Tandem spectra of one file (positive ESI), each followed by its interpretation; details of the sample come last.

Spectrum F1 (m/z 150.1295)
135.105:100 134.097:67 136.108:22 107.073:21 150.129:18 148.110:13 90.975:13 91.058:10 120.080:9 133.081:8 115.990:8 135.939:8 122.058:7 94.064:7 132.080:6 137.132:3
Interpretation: Tentative composition C10H16N+. Confidence 0.90. It comes off at 206 s.
Assigned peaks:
94.064 C6H8N+ (loss of C4H8)
120.080 C8H10N+ (loss of C2H6)
134.097 C9H12N+ (loss of CH4)
150.129 precursor

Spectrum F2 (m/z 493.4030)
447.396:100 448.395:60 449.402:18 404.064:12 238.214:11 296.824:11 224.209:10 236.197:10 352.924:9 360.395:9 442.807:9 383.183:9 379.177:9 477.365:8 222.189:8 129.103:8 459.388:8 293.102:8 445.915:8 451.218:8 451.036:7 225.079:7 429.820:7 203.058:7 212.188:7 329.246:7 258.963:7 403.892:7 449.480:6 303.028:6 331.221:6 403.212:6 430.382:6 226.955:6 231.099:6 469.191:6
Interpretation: Tentative composition C29H53N2O4+. A better scan would help confirm this. It comes off at 236 s.

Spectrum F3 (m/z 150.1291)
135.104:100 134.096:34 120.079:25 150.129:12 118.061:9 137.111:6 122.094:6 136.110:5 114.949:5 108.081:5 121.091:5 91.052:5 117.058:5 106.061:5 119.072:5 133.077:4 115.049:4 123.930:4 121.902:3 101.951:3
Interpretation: Tentative composition C10H16N+. Confidence 0.90. It comes off at 259 s.
Assigned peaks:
91.052 C7H7+ (loss of C3H9N)
108.081 C7H10N+ (loss of C3H6)
120.079 C8H10N+ (loss of C2H6)
134.096 C9H12N+ (loss of CH4)
136.110 C9H14N+ (loss of CH2)
150.129 precursor

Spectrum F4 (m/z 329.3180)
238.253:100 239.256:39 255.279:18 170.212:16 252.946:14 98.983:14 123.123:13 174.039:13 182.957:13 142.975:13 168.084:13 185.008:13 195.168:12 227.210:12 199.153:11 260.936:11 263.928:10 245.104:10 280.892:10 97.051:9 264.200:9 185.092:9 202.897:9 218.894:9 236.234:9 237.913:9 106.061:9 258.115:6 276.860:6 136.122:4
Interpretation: Tentative composition C19H41N2O2+. A better scan would help confirm this. Much of the strong signal is not assigned to this ion. It comes off at 266 s.

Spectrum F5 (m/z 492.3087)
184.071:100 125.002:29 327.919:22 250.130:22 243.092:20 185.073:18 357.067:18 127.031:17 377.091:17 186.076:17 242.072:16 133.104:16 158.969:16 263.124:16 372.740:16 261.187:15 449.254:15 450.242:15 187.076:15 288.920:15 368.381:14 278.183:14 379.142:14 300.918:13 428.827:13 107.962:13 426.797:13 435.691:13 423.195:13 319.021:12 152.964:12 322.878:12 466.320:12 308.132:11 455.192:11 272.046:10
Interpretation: Ion formula C24H47NO7P+; adduct and structure open. A better scan would help confirm this. It comes off at 332 s.

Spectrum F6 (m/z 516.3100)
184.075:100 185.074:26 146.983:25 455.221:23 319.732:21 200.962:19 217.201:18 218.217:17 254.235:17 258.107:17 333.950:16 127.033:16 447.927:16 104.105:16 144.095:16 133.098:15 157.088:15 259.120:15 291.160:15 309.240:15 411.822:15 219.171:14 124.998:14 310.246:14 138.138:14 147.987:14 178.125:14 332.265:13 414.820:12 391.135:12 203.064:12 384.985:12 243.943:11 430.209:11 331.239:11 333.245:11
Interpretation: A weak lead: LPC 18:4, C26H46NO7P, [M+H]+. A better scan would help confirm this. Confidence 0.54. It comes off at 333 s.
Assigned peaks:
104.105 C5H14NO+
124.998 C2H6O4P+
146.983 C4H4O4P+
258.107 C8H21NO6P+
291.160 C17H23O4+
309.240 C19H33O3+
310.246 C15H37NO3P+

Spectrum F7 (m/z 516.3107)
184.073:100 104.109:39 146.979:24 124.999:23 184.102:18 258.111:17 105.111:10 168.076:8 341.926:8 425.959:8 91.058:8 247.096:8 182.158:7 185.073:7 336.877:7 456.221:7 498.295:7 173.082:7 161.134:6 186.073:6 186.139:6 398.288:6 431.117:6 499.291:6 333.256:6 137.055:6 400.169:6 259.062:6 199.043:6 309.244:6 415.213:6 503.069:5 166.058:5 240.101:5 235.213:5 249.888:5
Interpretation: A weak lead: LPC 18:4, C26H46NO7P, [M+H]+. Confidence 0.58. It comes off at 335 s.
Assigned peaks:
124.999 C2H6O4P+
168.076 C5H15NO3P+
186.073 C8H12NO4+
309.244 C19H33O3+
498.295 C26H45NO6P+ (loss of H2O)

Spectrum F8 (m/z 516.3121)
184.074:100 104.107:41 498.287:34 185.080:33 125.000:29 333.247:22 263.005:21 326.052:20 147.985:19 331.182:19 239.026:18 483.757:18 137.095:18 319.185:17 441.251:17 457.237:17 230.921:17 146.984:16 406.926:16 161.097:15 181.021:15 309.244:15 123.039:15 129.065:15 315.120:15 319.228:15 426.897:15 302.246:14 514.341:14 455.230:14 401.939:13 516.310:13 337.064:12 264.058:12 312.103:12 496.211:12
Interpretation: Tentative composition C26H47NO7P+. A better scan would help confirm this. It comes off at 337 s.

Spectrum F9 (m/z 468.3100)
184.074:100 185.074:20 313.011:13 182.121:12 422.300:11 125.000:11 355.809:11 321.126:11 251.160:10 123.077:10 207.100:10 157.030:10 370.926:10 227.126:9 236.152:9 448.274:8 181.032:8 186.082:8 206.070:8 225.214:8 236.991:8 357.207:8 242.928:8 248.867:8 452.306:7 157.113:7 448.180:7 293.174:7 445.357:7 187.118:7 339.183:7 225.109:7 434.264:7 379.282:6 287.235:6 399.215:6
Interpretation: Tentative composition C22H47NO7P+. Likely class: Glycerophospholipids. Confidence 0.75. It comes off at 337 s.
Assigned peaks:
125.000 C2H6O4P+
207.100 C12H15O3+
225.109 C12H17O4+
227.126 C12H19O4+
251.160 C15H23O3+
287.235 C20H31O+
422.300 C21H45NO5P+ (loss of CH2O2)
434.264 C21H41NO6P+ (loss of CH6O)

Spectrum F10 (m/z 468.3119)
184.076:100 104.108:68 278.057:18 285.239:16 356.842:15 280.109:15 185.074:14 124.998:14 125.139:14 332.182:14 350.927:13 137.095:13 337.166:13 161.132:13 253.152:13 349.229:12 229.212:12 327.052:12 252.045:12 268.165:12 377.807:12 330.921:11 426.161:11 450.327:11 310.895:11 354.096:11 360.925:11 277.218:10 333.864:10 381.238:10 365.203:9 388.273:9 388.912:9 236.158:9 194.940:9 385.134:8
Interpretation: Tentative composition C22H47NO7P+. Confidence 0.85. It comes off at 344 s.
Assigned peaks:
104.108 C5H14NO+
124.998 C2H6O4P+
137.095 C9H13O+
161.132 C12H17+
184.076 C12H10NO+
268.165 C11H27NO4P+
285.239 C17H33O3+
332.182 C12H31NO7P+
381.238 C18H38O6P+ (loss of C4H9NO)

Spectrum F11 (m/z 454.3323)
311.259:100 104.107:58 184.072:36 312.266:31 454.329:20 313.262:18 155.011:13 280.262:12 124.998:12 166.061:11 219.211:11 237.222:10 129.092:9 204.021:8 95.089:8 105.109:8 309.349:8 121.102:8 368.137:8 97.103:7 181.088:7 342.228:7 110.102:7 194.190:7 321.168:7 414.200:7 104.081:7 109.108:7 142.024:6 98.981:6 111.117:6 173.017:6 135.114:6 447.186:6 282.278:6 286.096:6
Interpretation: Ion formula C22H49NO6P+; adduct and structure open. A better scan would help confirm this. Confidence 0.93. It comes off at 350 s.
Assigned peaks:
97.103 C7H13+
104.107 C5H14NO+
111.117 C8H15+
121.102 C9H13+
124.998 C2H6O4P+
129.092 C7H13O2+
142.024 C2H9NO4P+
166.061 C5H13NO3P+
184.072 C5H15NO4P+
194.190 C13H24N+
219.211 C16H27+
237.222 C16H29O+
282.278 C18H36NO+
311.259 C19H35O3+
454.329 precursor

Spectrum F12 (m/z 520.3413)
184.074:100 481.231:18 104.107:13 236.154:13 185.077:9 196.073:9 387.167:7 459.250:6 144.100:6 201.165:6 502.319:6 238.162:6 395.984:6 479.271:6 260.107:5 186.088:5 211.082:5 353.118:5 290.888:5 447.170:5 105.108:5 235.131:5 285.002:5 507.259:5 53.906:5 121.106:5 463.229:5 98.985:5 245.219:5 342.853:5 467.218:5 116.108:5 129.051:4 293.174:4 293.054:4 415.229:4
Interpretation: A weak lead: LPC 18:2, C26H50NO7P, [M+H]+. Confidence 0.60. It comes off at 365 s.
Assigned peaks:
98.985 H4O4P+
104.107 C5H14NO+
116.108 C6H14NO+
144.100 C7H14NO2+
186.088 C5H17NO4P+
201.165 C15H21+
235.131 C14H19O3+

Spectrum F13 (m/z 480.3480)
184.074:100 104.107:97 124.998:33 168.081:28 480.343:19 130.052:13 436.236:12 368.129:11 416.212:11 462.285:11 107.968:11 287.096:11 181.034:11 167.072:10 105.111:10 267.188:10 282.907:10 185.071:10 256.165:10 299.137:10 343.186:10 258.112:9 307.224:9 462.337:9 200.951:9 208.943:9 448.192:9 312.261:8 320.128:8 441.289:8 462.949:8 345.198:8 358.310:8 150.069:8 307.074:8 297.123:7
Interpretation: Tentative composition C24H51NO6P+. It comes off at 368 s.

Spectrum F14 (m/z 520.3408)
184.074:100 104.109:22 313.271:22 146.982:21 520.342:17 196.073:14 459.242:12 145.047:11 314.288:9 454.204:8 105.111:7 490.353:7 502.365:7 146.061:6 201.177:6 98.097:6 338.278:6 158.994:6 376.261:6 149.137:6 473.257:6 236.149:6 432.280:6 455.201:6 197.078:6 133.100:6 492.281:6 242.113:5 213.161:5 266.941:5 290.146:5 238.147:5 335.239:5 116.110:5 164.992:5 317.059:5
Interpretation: A weak lead: LPC 18:2, C26H50NO7P, [M+H]+. Confidence 0.58. It comes off at 368 s.
Assigned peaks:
98.097 C6H12N+
133.100 C10H13+
145.047 C6H9O4+
146.061 C9H8NO+
146.982 C4H4O4P+
196.073 C6H15NO4P+
213.161 C16H21+
242.113 C8H21NO5P+
313.271 C19H37O3+
338.278 C17H41NO3P+
376.261 C19H39NO4P+
520.342 precursor

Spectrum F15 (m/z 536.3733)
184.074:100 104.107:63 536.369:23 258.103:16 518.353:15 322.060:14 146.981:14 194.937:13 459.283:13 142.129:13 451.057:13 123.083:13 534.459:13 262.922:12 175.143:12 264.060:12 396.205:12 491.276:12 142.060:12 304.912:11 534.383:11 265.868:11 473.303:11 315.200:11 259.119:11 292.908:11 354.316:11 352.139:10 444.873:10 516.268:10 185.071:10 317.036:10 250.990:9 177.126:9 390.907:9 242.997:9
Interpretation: Likely the lipid LPC 19:1 (C27H54NO7P, [M+H]+). It comes off at 399 s.

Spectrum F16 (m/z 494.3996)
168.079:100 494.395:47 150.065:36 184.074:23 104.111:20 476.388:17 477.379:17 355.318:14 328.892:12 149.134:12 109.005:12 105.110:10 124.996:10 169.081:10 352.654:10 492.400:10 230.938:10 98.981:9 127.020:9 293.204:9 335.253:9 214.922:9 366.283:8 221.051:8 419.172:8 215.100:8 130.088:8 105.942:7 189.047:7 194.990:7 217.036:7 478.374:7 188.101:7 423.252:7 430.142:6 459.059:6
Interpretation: Tentative composition C26H57NO5P+. A better scan would help confirm this. It comes off at 419 s.

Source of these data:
Organism listed for the study: Scleractinia
Mass spectrometer: maXis
Preparation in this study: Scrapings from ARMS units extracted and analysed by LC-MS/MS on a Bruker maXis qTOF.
This injection: setting: coral reef with pH gradient, Papua New Guinea; method: maXis qTOF LC-MS; material: ARMS unit scrapings
Dataset: Papua New Guinea pH gradient ARMS
MassIVE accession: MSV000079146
